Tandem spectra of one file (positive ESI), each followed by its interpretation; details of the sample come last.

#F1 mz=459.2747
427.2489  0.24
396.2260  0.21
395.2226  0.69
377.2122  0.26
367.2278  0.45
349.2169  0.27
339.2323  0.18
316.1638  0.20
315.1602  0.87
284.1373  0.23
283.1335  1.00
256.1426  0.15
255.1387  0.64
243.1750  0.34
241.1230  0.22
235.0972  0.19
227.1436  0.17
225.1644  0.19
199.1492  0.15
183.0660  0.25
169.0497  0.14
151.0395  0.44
Ion formula probably C25H40NaO6+. A better scan would help confirm this. RT = 299 s

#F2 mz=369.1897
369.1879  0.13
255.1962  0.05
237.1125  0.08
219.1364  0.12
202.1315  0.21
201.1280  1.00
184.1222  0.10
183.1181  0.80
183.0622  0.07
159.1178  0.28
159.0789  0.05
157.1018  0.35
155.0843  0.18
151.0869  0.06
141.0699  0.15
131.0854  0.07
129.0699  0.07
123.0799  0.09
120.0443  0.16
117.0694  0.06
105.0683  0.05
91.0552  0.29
Tentatively 3-Hydroxytetradecane-1,3,4-tricarboxylate, CCCCCCCCCCC(C(=O)O)C(O)(CCC(=O)O)C(=O)O or a related isomer (C17H30O7, [M+Na]+). A better scan would help confirm this. RT = 265 s.
Peaks:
91.0552: C7H7+
117.0694: C9H9+
123.0799: C8H11O+
129.0699: C10H9+
131.0854: C10H11+
141.0699: C11H9+
157.1018: C12H13+
159.0789: C9H12NaO+
159.1178: C12H15+
183.1181: C14H15+
201.1280: C14H17O+
219.1364: C12H20NaO2+
255.1962: C15H27O3+
369.1879: C17H30NaO7+ precursor
Candidates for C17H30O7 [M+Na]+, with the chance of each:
3-Hydroxytetradecane-1,3,4-tricarboxylate, CCCCCCCCCCC(C(=O)O)C(O)(CCC(=O)O)C(=O)O, p=0.27
2-hydroxytetradecane-1,2,3-tricarboxylic acid, CCCCCCCCCCCC(C(=O)O)C(O)(CC(=O)O)C(=O)O, p=0.09
none of these, p=0.64

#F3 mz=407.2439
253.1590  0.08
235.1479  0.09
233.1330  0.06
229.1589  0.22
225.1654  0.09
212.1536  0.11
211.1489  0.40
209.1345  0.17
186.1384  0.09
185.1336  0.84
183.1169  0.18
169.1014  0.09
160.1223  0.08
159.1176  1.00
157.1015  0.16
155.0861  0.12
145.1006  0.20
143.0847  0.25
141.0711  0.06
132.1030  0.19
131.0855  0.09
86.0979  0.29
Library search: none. No formula scored well. Low-mass fragments fit 169.1014 C13H13+, 159.1176 C12H15+, 157.1015 C12H13+, 155.0861 C12H11+, 132.1030 C6H14NO2+, 131.0855 C10H11+. RT = 255 s

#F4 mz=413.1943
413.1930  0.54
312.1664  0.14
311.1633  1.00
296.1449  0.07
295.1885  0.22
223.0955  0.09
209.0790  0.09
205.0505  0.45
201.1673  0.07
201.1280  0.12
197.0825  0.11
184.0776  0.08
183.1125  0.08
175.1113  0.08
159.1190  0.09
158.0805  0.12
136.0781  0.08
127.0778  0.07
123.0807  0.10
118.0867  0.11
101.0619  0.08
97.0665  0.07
Ion formula probably C22H30NaO6+. RT = 253 s.
Peaks:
123.0807: C8H11O+
175.1113: C12H15O+
197.0825: C10H13O4+
201.1280: C14H17O+
205.0505: C11H9O4+
209.0790: C9H14NaO4+
223.0955: C10H16NaO4+
311.1633: C18H24NaO3+
413.1930: C22H30NaO6+ precursor

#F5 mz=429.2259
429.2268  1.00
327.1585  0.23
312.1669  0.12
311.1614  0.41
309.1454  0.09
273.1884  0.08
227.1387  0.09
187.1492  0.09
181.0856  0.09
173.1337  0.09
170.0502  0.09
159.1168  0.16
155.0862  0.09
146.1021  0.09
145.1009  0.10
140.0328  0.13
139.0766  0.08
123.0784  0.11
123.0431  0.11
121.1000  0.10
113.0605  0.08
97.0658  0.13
Ion formula probably C23H34NaO6+. RT = 256 s.
Peaks:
97.0658: C6H9O+
113.0605: C6H9O2+
123.0784: C6H12NaO+
139.0766: C8H11O2+
145.1009: C11H13+
155.0862: C12H11+
159.1168: C12H15+
173.1337: C13H17+
181.0856: C10H13O3+
187.1492: C14H19+
327.1585: C18H24NaO4+
429.2268: C23H34NaO6+ precursor

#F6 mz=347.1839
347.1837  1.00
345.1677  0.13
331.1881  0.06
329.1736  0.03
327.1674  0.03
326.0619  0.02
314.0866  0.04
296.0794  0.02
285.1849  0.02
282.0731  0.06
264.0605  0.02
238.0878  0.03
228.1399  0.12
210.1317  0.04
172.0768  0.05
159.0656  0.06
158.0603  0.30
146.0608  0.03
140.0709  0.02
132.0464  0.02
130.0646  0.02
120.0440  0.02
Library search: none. No formula scored well. Low-mass fragments fit 140.0709 C7H10NO2+. RT = 212 s

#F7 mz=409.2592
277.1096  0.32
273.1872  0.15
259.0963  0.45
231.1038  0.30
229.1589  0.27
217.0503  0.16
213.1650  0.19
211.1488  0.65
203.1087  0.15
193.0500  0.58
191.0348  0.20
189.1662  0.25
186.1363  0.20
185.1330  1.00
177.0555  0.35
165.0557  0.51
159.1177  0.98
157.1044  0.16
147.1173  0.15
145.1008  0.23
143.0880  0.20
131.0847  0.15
C23H37O6+; most likely C23H36O6 as [M+H]+. No structure assigned. RT = 268 s.
Peaks:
145.1008: C11H13+
147.1173: C11H15+
159.1177: C12H15+
165.0557: C9H9O3+
177.0555: C10H9O3+
185.1330: C14H17+
191.0348: C10H7O4+
193.0500: C10H9O4+
211.1488: C16H19+
213.1650: C16H21+
217.0503: C12H9O4+
229.1589: C16H21O+
Candidates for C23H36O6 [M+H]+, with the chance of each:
Mevinic acid, CCC(C)C(=O)OC1CCC=C2C=CC(C)C(CCC(O)CC(O)CC(=O)O)C21, p=0.20
CCC(C)C(=O)OC1CC(C)C=C2C=CCC(CCC(O)CC(O)CC(=O)O)C21, p=0.12
CC(C)CC(=O)OC1CCC=C2C=CC(C)C(CCC(O)CC(O)CC(=O)O)C21, p=0.09
CCC(C)C(=O)OC1CC=CC2=CCC(C)C(CCC(O)CC(O)CC(=O)O)C21, p=0.07
CCC(C)C(=O)OC1CC(O)CC2C=CC(C)C(CCC3CC(O)CC(=O)O3)C21, p=0.05
none of these, p=0.47

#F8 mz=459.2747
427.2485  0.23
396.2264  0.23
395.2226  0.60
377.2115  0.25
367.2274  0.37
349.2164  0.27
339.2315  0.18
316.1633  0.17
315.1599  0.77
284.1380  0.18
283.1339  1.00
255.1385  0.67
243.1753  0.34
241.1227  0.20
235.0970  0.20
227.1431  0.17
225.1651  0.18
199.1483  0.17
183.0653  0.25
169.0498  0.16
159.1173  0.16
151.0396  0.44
Ion formula probably C25H40NaO6+. A better scan would help confirm this. RT = 302 s.
Peaks:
151.0396: C8H7O3+
159.1173: C12H15+
169.0498: C8H9O4+
183.0653: C9H11O4+
199.1483: C15H19+
225.1651: C17H21+
227.1431: C16H19O+
235.0970: C13H15O4+
241.1227: C16H17O2+
243.1753: C17H23O+
339.2315: C21H32NaO2+
367.2274: C24H31O3+ (CH9NaO3 lost)
427.2485: C24H36NaO5+ (CH4O lost)
Candidates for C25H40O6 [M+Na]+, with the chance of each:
Compactin acid ethyl ester, CCOC(=O)CC(O)CC(O)CCC1C(C)C=CC2=CCCC(OC(=O)C(C)CC)C21, p=0.15
none of these, p=0.85

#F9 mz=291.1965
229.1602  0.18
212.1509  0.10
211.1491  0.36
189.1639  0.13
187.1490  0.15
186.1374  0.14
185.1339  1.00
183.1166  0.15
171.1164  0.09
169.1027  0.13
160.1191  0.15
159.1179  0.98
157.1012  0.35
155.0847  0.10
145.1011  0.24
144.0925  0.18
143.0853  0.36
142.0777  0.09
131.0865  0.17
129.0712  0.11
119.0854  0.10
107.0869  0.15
C18H27O3+; most likely C18H26O3 as [M+H]+. No structure assigned. RT = 264 s.
Peaks:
107.0869: C8H11+
119.0854: C9H11+
129.0712: C10H9+
131.0865: C10H11+
143.0853: C11H11+
145.1011: C11H13+
157.1012: C12H13+
159.1179: C12H15+
171.1164: C13H15+
185.1339: C14H17+
187.1490: C14H19+
189.1639: C14H21+
211.1491: C16H19+ (C2H8O3 lost)
229.1602: C16H21O+ (C2H6O2 lost)
Candidates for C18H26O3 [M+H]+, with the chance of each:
CC1C=CC2=CC(O)CCC2C1CCC1CCCC(=O)O1, p=0.14
CC(=O)OC1CCC2(C)C(=CCC3C(=O)C(C)CCC32)C1, p=0.05
none of these, p=0.81

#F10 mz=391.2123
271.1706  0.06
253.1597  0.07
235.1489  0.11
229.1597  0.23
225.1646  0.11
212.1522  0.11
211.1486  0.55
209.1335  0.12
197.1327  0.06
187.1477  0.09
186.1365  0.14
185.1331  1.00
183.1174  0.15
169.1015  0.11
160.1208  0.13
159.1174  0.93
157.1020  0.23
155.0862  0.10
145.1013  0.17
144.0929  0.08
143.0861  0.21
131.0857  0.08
Ion formula probably C22H31O6+. RT = 251 s.
Peaks:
131.0857: C10H11+
143.0861: C11H11+
145.1013: C11H13+
155.0862: C12H11+
157.1020: C12H13+
159.1174: C12H15+
169.1015: C13H13+
183.1174: C14H15+
185.1331: C14H17+
197.1327: C15H17+
209.1335: C16H17+
211.1486: C16H19+
225.1646: C17H21+
229.1597: C16H21O+
253.1597: C18H21O+
271.1706: C18H23O2+

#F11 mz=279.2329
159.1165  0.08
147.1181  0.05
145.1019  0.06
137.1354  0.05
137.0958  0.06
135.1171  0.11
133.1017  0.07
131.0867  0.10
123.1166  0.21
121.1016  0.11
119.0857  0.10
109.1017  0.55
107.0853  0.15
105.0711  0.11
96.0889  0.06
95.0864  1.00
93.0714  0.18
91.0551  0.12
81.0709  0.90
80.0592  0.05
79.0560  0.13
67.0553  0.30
Probably FA 18:3, C18H30O2, as [M+H]+. RT = 297 s.
Peaks:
67.0553: C5H7+
81.0709: C6H9+
91.0551: C7H7+
95.0864: C7H11+
105.0711: C8H9+
107.0853: C8H11+
109.1017: C8H13+
119.0857: C9H11+
121.1016: C9H13+
123.1166: C9H15+
131.0867: C10H11+
133.1017: C10H13+
135.1171: C10H15+
137.0958: C9H13O+
145.1019: C11H13+
147.1181: C11H15+

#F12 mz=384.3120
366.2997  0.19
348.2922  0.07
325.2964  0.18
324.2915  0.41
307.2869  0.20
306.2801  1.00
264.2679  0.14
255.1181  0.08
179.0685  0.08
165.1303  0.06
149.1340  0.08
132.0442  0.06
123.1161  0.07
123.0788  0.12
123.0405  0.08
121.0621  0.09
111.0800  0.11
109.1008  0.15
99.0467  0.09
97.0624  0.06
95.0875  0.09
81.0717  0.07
Ion formula probably C22H42NO4+. This ion alone may not settle the call. RT = 272 s.
Peaks:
109.1008: C8H13+
111.0800: C7H11O+
132.0442: C8H6NO+
306.2801: C20H36NO+ (C2H6O3 lost)
324.2915: C20H38NO2+ (C2H4O2 lost)
348.2922: C22H38NO2+ (2 H2O lost)

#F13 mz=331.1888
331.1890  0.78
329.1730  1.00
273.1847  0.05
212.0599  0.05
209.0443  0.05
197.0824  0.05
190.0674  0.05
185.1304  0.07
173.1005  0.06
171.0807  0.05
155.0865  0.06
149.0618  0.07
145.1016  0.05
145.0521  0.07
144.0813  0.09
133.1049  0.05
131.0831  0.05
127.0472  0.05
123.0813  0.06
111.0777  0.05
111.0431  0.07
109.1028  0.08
Ion formula probably C18H28NaO4+. RT = 236 s

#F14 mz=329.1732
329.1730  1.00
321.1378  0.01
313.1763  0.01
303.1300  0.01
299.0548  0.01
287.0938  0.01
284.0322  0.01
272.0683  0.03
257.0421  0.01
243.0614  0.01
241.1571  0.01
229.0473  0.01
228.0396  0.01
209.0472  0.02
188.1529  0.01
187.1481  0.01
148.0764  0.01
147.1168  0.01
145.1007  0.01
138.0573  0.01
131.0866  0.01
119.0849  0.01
Composition C18H26NaO4+; not identified further. This ion alone may not settle the call. RT = 225 s

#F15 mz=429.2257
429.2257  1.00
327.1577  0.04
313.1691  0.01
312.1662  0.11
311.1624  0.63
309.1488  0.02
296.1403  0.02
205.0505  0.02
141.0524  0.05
Tentatively CC(CCO)C(=O)OC1CCC=C2C=CC(C)C(CCC3CC(O)CC(=O)O3)C21 or a related isomer (C23H34O6, [M+Na]+). RT = 254 s.
Peaks:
141.0524: C5H10NaO3+
311.1624: C18H24NaO3+
327.1577: C18H24NaO4+
429.2257: C23H34NaO6+ precursor
Candidates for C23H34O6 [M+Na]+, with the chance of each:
CC(CCO)C(=O)OC1CCC=C2C=CC(C)C(CCC3CC(O)CC(=O)O3)C21, p=0.18
CC(O)C(C)C(=O)OC1CCC=C2C=CC(C)C(CCC3CC(O)CC(=O)O3)C21 (in silico), p=0.06
none of these, p=0.76

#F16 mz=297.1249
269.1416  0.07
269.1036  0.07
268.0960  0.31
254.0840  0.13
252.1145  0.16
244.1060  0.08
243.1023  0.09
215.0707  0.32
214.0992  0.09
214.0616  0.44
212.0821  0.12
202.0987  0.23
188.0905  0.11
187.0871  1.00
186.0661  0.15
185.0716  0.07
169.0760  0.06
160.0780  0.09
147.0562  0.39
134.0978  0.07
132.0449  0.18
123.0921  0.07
Ion formula probably C17H17N2O3+. A better scan would help confirm this. RT = 208 s.
Peaks:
123.0921: C7H11N2+
132.0449: C8H6NO+
134.0978: C9H12N+
147.0562: C8H7N2O+
169.0760: C11H9N2+
185.0716: C11H9N2O+
187.0871: C11H11N2O+
202.0987: C13H14O2+•
215.0707: C13H11O3+ (C4H6N2 lost)
243.1023: C15H15O3+ (C2H2N2 lost)
Candidates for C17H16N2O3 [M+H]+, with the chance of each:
14-hydroxy-cyclopeptine, CN1C(=O)c2ccccc2NC(=O)C1Cc1ccc(O)cc1, p=0.15
none of these, p=0.85

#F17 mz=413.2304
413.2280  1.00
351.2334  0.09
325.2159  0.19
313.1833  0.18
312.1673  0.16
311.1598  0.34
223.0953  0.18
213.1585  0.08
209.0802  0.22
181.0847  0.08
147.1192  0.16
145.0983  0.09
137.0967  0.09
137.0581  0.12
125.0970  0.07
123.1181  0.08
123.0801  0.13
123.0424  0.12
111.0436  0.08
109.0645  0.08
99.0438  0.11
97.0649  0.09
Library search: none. No formula scored well. Low-mass fragments fit 137.0967 C9H13O+, 125.0970 C8H13O+, 97.0649 C6H9O+. RT = 308 s

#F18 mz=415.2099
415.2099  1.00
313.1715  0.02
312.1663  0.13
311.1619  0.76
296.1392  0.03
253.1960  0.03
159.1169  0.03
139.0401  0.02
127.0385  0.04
C22H32NaO6+; most likely C22H32O6 as [M+Na]+. No structure assigned. RT = 244 s.
Peaks:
127.0385: C6H7O3+
159.1169: C12H15+
311.1619: C18H24NaO3+
415.2099: C22H32NaO6+ precursor

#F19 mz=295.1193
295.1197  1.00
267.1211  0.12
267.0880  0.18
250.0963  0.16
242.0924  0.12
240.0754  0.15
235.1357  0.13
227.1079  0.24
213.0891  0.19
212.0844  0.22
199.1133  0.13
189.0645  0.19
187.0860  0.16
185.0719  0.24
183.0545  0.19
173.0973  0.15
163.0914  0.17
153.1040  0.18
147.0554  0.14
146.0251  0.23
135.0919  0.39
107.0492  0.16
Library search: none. No formula scored well. Precursor loses C2H4 to 267.0880. Low-mass fragments fit 135.0919 C8H11N2+, 107.0492 C7H7O+. RT = 204 s

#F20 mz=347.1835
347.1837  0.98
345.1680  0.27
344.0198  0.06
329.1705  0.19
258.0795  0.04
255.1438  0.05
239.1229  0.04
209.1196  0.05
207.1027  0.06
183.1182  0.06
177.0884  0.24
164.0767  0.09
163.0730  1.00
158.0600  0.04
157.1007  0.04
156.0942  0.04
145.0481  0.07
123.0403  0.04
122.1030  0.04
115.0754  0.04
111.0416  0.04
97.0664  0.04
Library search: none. No formula scored well. RT = 199 s

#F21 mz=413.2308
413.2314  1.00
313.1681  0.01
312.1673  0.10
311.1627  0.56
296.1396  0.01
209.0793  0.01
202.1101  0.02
Tentatively Mevastatin, CCC(C)C(=O)OC1CCC=C2C=CC(C)C(CCC3CC(O)CC(=O)O3)C21 (C23H34O5, [M+Na]+). RT = 295 s.
Peaks:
311.1627: C18H24NaO3+
413.2314: C23H34NaO5+ precursor
Candidates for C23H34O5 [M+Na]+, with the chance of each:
Mevastatin, CCC(C)C(=O)OC1CCC=C2C=CC(C)C(CCC3CC(O)CC(=O)O3)C21, p=0.62
CCC(C)C(=O)OC1CC(C)C=C2C=CCC(CCC3CC(O)CC(=O)O3)C21, p=0.14
CCC(C)C(=O)OC1CC(C)C=C2C=CC(C)C(CC3CC(O)CC(=O)O3)C21, p=0.07
CCC(C)C(=O)OC12CCC(O)C=C1C=CC(C)C2CCC1CCCC(=O)O1, p=0.03
none of these, p=0.14

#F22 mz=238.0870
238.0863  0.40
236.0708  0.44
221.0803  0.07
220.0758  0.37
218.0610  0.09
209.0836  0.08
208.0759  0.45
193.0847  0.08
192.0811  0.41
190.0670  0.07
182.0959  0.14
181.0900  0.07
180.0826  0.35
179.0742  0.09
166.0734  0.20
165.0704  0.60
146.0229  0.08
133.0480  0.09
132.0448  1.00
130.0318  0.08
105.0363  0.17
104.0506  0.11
C15H12NO2+; most likely C15H11NO2 as [M+H]+. No structure assigned. RT = 216 s.
Peaks:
104.0506: C7H6N+
132.0448: C8H6NO+
165.0704: C13H9+ (C2H3NO2 lost)
192.0811: C14H10N+ (CH2O2 lost)
208.0759: C14H10NO+ (CH2O lost)
220.0758: C15H10NO+ (H2O lost)
238.0863: C15H12NO2+ precursor

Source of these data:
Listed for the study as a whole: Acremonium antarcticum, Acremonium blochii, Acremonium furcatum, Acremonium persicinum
Acquired on: impact HD
Preparation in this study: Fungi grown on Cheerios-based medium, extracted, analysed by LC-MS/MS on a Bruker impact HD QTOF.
Medium: Cheerios-based medium
Method: LC-MS/MS, Bruker impact HD
Data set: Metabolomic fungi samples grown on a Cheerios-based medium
Tags: Metabolomic, fungi, Microbes, Cheerios
Accession: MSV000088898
